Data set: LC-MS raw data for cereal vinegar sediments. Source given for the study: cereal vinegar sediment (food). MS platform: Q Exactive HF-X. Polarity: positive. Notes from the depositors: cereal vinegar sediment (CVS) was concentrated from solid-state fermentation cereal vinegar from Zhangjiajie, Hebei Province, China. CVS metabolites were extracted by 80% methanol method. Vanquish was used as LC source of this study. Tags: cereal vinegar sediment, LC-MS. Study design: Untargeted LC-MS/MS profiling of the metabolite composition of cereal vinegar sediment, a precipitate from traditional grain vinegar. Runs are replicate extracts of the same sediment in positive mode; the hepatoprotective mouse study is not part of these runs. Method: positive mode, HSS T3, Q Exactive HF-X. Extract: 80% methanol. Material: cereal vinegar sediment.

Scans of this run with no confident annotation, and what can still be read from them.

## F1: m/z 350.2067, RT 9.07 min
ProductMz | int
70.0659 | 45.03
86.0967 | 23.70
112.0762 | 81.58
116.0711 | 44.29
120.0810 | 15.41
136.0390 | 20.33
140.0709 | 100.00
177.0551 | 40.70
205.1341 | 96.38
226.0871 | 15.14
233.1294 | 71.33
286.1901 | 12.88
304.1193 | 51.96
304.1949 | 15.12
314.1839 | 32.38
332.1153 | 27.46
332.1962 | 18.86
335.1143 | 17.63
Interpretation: Ion formula probably C18H28N3O4+. This ion alone may not settle the call.
Fragment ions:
- 233.1294: C13H17N2O2+ loss of C5H11NO2
- 205.1341: C12H17N2O+ loss of C6H11NO3
- 177.0551: C10H9O3+ loss of C8H19N3O
- 140.0709: C7H10NO2+
- 136.0390: C7H6NO2+
- 120.0810: C8H10N+
- 116.0711: C5H10NO2+
- 112.0762: C6H10NO+
- 86.0967: C5H12N+
- 70.0659: C4H8N+

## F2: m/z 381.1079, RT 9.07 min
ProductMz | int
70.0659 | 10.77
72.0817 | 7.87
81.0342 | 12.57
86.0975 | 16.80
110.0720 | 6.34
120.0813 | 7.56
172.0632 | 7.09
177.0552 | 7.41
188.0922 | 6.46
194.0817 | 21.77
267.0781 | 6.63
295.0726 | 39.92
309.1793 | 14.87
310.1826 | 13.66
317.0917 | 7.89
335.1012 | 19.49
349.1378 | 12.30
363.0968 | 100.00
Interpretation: Small ions: 120.0813 C8H10N+, 110.0720 C5H8N3+, 81.0342 C5H5O+, 72.0817 C4H10N+, 70.0659 C4H8N+.

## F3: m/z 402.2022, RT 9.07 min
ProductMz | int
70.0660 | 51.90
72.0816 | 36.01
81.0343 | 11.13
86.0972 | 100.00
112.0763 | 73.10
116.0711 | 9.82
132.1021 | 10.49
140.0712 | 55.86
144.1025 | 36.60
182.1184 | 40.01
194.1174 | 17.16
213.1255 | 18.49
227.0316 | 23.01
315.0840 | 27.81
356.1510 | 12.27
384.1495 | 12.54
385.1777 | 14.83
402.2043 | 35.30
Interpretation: Ion C21H28N3O5+, likely [M+H]+ of C21H27N3O5; structure open. This scan alone may not settle the call.
Chance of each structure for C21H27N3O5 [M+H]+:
- CC(=O)N1CCCC1C(=O)NC(Cc1ccccc1)C(=O)N1CCCC1C(=O)O (in silico) (0.16)
- none of these (0.84)
Fragment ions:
- 402.2043: precursor
- 385.1777: C21H25N2O5+ loss of NH3
- 356.1510: C20H22NO5+ loss of CH6N2
- 194.1174: C11H16NO2+
- 182.1184: C10H16NO2+
- 144.1025: C7H14NO2+
- 140.0712: C7H10NO2+
- 132.1021: C6H14NO2+
- 116.0711: C5H10NO2+
- 112.0763: C6H10NO+
- 86.0972: C5H12N+
- 81.0343: C5H5O+
- 72.0816: C4H10N+
- 70.0660: C4H8N+

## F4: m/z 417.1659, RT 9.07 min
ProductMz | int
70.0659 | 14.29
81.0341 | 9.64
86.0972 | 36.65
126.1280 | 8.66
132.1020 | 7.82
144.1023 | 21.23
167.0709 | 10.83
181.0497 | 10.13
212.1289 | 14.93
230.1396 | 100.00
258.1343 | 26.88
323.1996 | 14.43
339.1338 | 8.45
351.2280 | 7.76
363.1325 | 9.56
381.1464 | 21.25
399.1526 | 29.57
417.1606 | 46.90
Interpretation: Ranked ion formulas (unconfirmed): C21H25N2O7+ (score 0.83, explains 81%). Top candidate: [M+H]+ of C21H24N2O7. Assuming C21H25N2O7+: peaks explained: 381.1464 C21H21N2O5+, 258.1343 C12H20NO5+, 230.1396 C11H20NO4+, 212.1289 C11H18NO3+, 181.0497 C9H9O4+, 167.0709 C9H11O3+, 144.1023 C7H14NO2+, 132.1020 C6H14NO2+, 126.1280 C8H16N+, 86.0972 C5H12N+, 81.0341 C5H5O+, 70.0659 C4H8N+. Precursor loses 2 H2O to 381.1464.

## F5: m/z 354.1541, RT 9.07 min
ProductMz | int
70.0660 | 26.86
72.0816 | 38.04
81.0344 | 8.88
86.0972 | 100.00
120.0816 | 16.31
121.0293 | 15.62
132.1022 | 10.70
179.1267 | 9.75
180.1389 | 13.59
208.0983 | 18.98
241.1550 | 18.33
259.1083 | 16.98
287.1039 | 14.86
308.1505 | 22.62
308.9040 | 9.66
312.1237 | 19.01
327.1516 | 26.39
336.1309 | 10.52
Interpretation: Ion formula probably C17H24NO7+.
Fragment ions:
- 308.1505: C16H22NO5+ loss of CH2O2
- 208.0983: C11H14NO3+ loss of C6H10O4
- 180.1389: C11H18NO+ loss of C6H6O6
- 132.1022: C6H14NO2+
- 121.0293: C7H5O2+
- 120.0816: C8H10N+
- 86.0972: C5H12N+
- 81.0344: C5H5O+
- 72.0816: C4H10N+
- 70.0660: C4H8N+

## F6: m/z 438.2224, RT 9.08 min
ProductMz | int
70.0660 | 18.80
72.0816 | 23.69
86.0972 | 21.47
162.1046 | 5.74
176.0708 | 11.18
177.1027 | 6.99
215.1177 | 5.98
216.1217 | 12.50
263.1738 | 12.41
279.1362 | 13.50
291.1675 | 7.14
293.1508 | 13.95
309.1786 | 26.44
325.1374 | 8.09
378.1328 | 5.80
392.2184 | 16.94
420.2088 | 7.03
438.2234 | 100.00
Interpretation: Ranked ion formulas (unconfirmed): C21H32N3O7+ (score 0.58, explains 71%); C17H38NNaO8P+ (score 0.21, explains 76%). Top candidate: [M+H]+ of C21H31N3O7. Assuming C21H32N3O7+: fragments: 392.2184 C20H30N3O5+, 293.1508 C15H21N2O4+, 279.1362 C14H19N2O4+, 177.1027 C10H13N2O+, 176.0708 C10H10NO2+, 86.0972 C5H12N+, 72.0816 C4H10N+, 70.0660 C4H8N+. Precursor loses CH2O2 to 392.2184.

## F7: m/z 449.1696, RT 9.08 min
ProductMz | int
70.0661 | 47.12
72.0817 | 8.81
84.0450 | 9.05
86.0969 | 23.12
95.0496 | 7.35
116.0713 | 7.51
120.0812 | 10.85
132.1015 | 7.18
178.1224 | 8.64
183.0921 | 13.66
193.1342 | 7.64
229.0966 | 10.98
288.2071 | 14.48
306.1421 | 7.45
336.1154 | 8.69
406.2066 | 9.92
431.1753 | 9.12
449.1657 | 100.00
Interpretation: Small ions: 120.0812 C8H10N+, 116.0713 C5H10NO2+, 95.0496 C6H7O+, 86.0969 C5H12N+, 84.0450 C4H6NO+, 72.0817 C4H10N+, 70.0661 C4H8N+.

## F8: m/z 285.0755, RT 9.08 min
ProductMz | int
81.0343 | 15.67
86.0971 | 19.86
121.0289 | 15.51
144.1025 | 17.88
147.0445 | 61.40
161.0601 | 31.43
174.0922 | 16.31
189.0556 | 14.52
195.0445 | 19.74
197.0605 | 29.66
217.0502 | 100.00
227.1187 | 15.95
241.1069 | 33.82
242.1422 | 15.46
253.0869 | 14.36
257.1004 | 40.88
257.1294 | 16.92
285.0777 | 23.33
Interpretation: Small ions: 144.1025 C7H14NO2+, 86.0971 C5H12N+, 81.0343 C5H5O+.

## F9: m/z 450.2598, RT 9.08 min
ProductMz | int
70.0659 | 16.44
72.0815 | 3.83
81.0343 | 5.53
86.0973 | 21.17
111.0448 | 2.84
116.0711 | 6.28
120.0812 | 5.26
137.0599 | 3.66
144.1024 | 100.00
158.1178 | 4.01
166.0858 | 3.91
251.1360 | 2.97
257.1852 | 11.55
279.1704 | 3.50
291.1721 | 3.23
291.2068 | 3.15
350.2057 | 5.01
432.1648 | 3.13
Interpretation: Small ions: 144.1024 C7H14NO2+, 120.0812 C8H10N+, 116.0711 C5H10NO2+, 86.0973 C5H12N+, 81.0343 C5H5O+, 70.0659 C4H8N+.

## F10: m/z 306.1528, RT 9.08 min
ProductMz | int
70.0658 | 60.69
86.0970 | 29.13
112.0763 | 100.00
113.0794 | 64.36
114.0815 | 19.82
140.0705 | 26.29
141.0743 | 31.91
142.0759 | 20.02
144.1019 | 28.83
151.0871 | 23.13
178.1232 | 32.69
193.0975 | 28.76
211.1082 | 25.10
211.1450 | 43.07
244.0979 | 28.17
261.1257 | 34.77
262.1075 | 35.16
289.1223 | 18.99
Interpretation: Precursor loses C6H10O5 to 144.1019. Small ions: 151.0871 C8H11N2O+, 112.0763 C6H10NO+, 86.0970 C5H12N+, 70.0658 C4H8N+.

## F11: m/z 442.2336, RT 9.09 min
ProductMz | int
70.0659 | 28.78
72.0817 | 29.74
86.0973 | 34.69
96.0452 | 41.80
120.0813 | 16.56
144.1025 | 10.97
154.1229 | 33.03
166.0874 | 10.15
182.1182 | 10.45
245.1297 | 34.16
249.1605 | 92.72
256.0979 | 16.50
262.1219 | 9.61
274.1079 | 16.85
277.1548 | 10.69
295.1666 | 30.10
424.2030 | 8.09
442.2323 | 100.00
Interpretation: Ranked ion formulas (unconfirmed): C24H32N3O5+ (score 0.75, explains 90%). Top candidate: [M+H]+ of C24H31N3O5. Assuming C24H32N3O5+: peaks explained: 295.1666 C15H23N2O4+, 274.1079 C15H16NO4+, 256.0979 C15H14NO3+, 249.1605 C14H21N2O2+, 245.1297 C14H17N2O2+, 182.1182 C10H16NO2+, 166.0874 C9H12NO2+, 154.1229 C9H16NO+, 144.1025 C7H14NO2+, 120.0813 C8H10N+, 96.0452 C5H6NO+, 86.0973 C5H12N+, 72.0817 C4H10N+, 70.0659 C4H8N+.

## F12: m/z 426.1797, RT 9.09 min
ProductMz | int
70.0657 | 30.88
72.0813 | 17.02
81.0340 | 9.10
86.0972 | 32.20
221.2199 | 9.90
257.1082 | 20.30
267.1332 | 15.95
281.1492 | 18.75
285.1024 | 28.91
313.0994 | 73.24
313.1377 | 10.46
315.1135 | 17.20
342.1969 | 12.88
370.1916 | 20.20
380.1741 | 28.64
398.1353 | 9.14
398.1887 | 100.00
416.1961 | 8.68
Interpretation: Small ions: 86.0972 C5H12N+, 81.0340 C5H5O+, 72.0813 C4H10N+, 70.0657 C4H8N+.

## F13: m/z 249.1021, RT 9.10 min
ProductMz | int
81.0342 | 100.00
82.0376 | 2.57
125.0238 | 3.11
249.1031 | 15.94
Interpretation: Ion formula probably C16H13N2O+.
Fragment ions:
- 249.1031: precursor
- 81.0342: C5H5O+ loss of C11H8N2

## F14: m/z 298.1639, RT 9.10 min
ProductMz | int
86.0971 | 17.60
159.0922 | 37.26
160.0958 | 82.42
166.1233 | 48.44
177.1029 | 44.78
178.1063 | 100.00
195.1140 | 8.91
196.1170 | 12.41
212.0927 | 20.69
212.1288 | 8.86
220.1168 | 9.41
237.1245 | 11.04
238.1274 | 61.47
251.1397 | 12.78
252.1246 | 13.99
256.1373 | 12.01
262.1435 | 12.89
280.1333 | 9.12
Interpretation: Ion formula probably C15H24NO5+. This scan alone may not settle the call.

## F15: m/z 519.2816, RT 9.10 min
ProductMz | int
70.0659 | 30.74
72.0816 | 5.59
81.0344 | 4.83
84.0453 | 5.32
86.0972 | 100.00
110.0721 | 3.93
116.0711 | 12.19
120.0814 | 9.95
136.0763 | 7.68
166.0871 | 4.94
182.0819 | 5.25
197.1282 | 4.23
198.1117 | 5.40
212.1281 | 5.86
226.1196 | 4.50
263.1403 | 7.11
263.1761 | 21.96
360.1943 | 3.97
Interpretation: Small ions: 136.0763 C8H10NO+, 120.0814 C8H10N+, 116.0711 C5H10NO2+, 86.0972 C5H12N+, 84.0453 C4H6NO+, 72.0816 C4H10N+, 70.0659 C4H8N+.

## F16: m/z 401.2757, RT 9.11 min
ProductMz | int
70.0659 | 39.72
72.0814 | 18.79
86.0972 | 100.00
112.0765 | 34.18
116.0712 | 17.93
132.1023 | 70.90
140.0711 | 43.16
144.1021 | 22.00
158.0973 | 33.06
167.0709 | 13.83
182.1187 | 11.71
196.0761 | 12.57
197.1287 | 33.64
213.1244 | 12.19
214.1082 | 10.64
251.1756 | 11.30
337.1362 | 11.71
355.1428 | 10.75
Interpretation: Ranked ion formulas (unconfirmed): C19H37N4O5+ (score 0.40, explains 90%). Small ions: 158.0973 C11H12N+, 140.0711 C7H10NO2+, 132.1023 C6H14NO2+, 116.0712 C5H10NO2+, 112.0765 C6H10NO+, 86.0972 C5H12N+, 72.0814 C4H10N+, 70.0659 C4H8N+.

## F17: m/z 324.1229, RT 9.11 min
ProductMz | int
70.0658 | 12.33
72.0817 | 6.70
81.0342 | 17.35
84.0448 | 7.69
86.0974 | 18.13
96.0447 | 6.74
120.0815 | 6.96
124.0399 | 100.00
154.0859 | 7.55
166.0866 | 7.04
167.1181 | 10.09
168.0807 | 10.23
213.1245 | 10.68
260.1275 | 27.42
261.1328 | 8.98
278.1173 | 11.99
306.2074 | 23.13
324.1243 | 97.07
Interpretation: Ion formula probably C19H18NO4+. This ion alone may not settle the call.
Fragment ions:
- 324.1243: precursor
- 168.0807: C12H10N+ loss of C7H8O4
- 166.0866: C9H12NO2+ loss of C10H6O2
- 124.0399: C6H6NO2+
- 120.0815: C8H10N+
- 96.0447: C5H6NO+
- 84.0448: C4H6NO+
- 81.0342: C5H5O+
- 72.0817: C4H10N+
- 70.0658: C4H8N+

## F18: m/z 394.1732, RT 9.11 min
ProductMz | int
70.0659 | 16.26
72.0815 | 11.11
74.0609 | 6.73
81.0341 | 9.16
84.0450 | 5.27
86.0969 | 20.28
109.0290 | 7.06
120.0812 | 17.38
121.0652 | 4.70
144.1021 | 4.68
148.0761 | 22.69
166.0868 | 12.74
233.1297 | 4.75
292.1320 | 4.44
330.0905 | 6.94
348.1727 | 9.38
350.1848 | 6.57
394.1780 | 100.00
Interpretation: Ion formula probably C22H24N3O4+.
Fragment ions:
- 394.1780: precursor
- 348.1727: C21H22N3O2+ loss of CH2O2
- 233.1297: C13H17N2O2+ loss of C9H7NO2
- 166.0868: C9H12NO2+
- 148.0761: C9H10NO+
- 144.1021: C7H14NO2+
- 121.0652: C8H9O+
- 120.0812: C8H10N+
- 109.0290: C6H5O2+
- 86.0969: C5H12N+
- 84.0450: C4H6NO+
- 81.0341: C5H5O+
- 74.0609: C3H8NO+
- 72.0815: C4H10N+
- 70.0659: C4H8N+

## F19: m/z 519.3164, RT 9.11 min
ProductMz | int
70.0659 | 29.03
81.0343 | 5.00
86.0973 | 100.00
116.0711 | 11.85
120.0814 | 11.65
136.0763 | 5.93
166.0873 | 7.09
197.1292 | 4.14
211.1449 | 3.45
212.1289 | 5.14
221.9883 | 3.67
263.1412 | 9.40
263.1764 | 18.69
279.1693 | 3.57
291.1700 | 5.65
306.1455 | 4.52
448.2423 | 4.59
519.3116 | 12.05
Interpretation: Ion C27H43N4O6+, likely [M+H]+ of C27H42N4O6; structure open.
Fragment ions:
- 306.1455: C15H20N3O4+
- 263.1764: C15H23N2O2+
- 263.1412: C14H19N2O3+
- 212.1289: C11H18NO3+
- 197.1292: C10H17N2O2+
- 166.0873: C9H12NO2+
- 136.0763: C8H10NO+
- 120.0814: C8H10N+
- 116.0711: C5H10NO2+
- 86.0973: C5H12N+
- 81.0343: C5H5O+
- 70.0659: C4H8N+

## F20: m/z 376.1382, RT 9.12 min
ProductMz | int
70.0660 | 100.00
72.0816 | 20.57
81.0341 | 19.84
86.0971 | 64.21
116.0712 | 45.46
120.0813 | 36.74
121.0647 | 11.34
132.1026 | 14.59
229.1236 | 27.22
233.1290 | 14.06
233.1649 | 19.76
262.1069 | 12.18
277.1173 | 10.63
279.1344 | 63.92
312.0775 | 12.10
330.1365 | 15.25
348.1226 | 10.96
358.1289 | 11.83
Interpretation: Precursor loses H2O to 358.1289. Small ions: 132.1026 C6H14NO2+, 120.0813 C8H10N+, 116.0712 C5H10NO2+, 86.0971 C5H12N+, 81.0341 C5H5O+, 72.0816 C4H10N+, 70.0660 C4H8N+.

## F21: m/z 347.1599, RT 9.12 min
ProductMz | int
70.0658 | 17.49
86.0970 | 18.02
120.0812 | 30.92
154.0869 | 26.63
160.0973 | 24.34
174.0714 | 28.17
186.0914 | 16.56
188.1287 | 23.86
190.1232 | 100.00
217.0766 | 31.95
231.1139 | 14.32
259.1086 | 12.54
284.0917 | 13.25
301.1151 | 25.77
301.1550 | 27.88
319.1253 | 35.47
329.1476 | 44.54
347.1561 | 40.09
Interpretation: Ion C18H23N2O5+, likely [M+H]+ of C18H22N2O5; structure open.
Fragment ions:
- 301.1550: C17H21N2O3+ loss of CH2O2
- 259.1086: C14H15N2O3+ loss of C4H8O2
- 231.1139: C13H15N2O2+ loss of C5H8O3
- 217.0766: C15H9N2+ loss of C3H14O5
- 190.1232: C12H16NO+ loss of C6H7NO4
- 188.1287: C9H18NO3+ loss of C9H5NO2
- 186.0914: C12H12NO+ loss of C6H11NO4
- 160.0973: C7H14NO3+ loss of C11H9NO2
- 154.0869: C8H12NO2+ loss of C10H11NO3
- 120.0812: C8H10N+
- 86.0970: C5H12N+
- 70.0658: C4H8N+

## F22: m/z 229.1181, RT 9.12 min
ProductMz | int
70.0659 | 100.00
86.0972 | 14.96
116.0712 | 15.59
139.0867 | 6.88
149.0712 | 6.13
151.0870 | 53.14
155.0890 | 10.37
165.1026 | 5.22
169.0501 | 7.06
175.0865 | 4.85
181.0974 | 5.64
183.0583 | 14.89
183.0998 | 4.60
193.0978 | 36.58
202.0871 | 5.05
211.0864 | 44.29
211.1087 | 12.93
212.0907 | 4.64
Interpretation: Ion C10H17N2O4+, likely [M+H]+ of C10H16N2O4; structure open.
Fragment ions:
- 211.1087: C10H15N2O3+ loss of H2O
- 193.0978: C10H13N2O2+ loss of 2 H2O
- 181.0974: C9H13N2O2+ loss of CH4O2
- 175.0865: C10H11N2O+ loss of 3 H2O
- 169.0501: C8H9O4+ loss of C2H8N2
- 165.1026: C9H13N2O+ loss of CH2O2 + H2O
- 151.0870: C8H11N2O+ loss of C2H6O3
- 149.0712: C8H9N2O+ loss of C2H8O3
- 139.0867: C7H11N2O+ loss of C3H6O3
- 116.0712: C5H10NO2+ loss of C5H7NO2
- 86.0972: C5H12N+ loss of C5H5NO4
- 70.0659: C4H8N+ loss of C6H9NO4

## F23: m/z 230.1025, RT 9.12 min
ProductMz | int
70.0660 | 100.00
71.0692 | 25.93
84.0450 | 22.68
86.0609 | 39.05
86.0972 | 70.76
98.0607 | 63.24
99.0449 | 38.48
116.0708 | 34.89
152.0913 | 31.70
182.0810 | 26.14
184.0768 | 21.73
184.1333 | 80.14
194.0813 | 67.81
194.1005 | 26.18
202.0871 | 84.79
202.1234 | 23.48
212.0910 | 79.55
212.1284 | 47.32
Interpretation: Ion formula probably C10H16NO5+.
Fragment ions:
- 194.0813: C10H12NO3+ loss of 2 H2O
- 182.0810: C9H12NO3+ loss of CH4O2
- 116.0708: C5H10NO2+ loss of C5H6O3
- 99.0449: C5H7O2+ loss of C5H9NO3
- 98.0607: C5H8NO+ loss of C5H8O4
- 86.0972: C5H12N+ loss of C5H4O5
- 86.0609: C4H8NO+ loss of C6H8O4
- 84.0450: C4H6NO+ loss of C6H10O4
- 70.0660: C4H8N+ loss of C6H8O5

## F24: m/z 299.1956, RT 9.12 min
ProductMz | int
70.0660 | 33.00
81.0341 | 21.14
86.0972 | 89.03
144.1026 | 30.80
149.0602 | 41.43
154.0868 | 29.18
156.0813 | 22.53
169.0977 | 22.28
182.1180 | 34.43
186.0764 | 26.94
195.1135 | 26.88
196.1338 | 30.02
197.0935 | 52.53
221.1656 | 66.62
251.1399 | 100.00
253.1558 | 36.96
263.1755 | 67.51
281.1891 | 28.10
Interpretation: Precursor loses 2 H2O to 263.1755, C2H6O to 253.1558. Small ions: 169.0977 C8H13N2O2+, 154.0868 C8H12NO2+, 144.1026 C7H14NO2+, 86.0972 C5H12N+, 81.0341 C5H5O+, 70.0660 C4H8N+.

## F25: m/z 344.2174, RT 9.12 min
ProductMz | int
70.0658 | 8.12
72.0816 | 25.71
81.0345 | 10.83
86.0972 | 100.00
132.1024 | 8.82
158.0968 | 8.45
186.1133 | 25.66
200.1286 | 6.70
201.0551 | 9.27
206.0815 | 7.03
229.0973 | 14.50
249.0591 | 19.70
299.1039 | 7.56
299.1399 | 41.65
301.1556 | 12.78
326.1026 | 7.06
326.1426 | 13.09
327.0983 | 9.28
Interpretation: Ion formula probably C16H30N3O5+.
Fragment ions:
- 200.1286: C10H18NO3+ loss of C6H12N2O2
- 186.1133: C9H16NO3+ loss of C7H14N2O2
- 158.0968: C11H12N+ loss of C5H18N2O5
- 132.1024: C6H14NO2+
- 86.0972: C5H12N+
- 81.0345: C5H5O+
- 72.0816: C4H10N+
- 70.0658: C4H8N+
